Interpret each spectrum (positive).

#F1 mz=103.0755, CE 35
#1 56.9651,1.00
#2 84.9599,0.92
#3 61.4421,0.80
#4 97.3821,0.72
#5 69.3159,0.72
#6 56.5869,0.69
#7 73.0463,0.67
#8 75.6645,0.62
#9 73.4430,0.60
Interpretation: Best ion formula, uncertain: C5H11O2+. This scan alone may not settle the call. Some main peaks are unassigned, so the spectrum may be mixed. The spectrum may be mixed. It comes off at 13.7 min.

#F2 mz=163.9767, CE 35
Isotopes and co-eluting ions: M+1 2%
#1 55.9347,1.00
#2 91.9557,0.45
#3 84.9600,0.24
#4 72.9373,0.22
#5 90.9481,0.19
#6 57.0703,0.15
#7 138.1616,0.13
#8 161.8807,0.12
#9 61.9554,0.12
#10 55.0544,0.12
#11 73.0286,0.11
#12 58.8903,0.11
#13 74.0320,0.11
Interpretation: Reads as inorganic or metal-containing ion. It comes off at 13.8 min.

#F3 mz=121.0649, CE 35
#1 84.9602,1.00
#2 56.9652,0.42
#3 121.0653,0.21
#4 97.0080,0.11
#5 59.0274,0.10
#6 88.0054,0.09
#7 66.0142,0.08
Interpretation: Best ion formula, uncertain: C8H9O+. Possibly formed in the source. Some main peaks are unassigned, so the spectrum may be mixed. The spectrum may be mixed. It comes off at 13.7 min.

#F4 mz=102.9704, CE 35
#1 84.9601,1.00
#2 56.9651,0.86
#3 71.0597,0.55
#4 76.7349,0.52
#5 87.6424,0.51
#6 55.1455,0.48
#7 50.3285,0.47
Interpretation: Reads as inorganic or metal-containing ion. The spectrum may be mixed. It comes off at 13.7 min.

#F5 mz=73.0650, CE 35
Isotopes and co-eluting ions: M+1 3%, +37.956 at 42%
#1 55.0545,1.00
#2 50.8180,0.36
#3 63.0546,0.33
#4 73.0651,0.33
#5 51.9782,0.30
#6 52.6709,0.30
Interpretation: Ion formula C4H9O+; adduct and structure open. It comes off at 13.7 min.

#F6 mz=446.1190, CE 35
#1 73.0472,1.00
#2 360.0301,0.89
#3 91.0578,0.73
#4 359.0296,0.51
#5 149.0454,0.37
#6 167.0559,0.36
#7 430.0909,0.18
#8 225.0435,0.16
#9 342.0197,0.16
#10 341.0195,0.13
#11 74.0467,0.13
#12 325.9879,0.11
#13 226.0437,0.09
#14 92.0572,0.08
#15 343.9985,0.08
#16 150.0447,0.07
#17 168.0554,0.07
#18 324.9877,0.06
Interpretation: Reads as siloxane background ion. It comes off at 13.8 min.

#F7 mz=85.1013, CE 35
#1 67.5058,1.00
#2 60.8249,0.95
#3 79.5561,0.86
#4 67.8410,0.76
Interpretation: Ion formula C6H13+; adduct and structure open. This scan alone may not settle the call. Some main peaks are unassigned, so the spectrum may be mixed. The spectrum may be mixed. It comes off at 13.7 min.

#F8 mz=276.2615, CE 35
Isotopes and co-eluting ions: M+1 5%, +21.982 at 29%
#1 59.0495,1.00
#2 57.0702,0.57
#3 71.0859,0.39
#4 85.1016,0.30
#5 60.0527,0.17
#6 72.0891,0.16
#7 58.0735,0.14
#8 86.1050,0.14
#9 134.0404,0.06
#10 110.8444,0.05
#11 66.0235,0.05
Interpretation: C16H35O3+; most likely C16H34O3 as [M+H]+. No structure assigned. The selected precursor is its M+1 isotope peak. It comes off at 13.7 min.

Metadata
Sample origin: Vibrio cholerae
Acquired on: Thermo Fusion Orbitrap
Strain: N16961 background
Material: bacterial cells
Method: rp pos
Sample: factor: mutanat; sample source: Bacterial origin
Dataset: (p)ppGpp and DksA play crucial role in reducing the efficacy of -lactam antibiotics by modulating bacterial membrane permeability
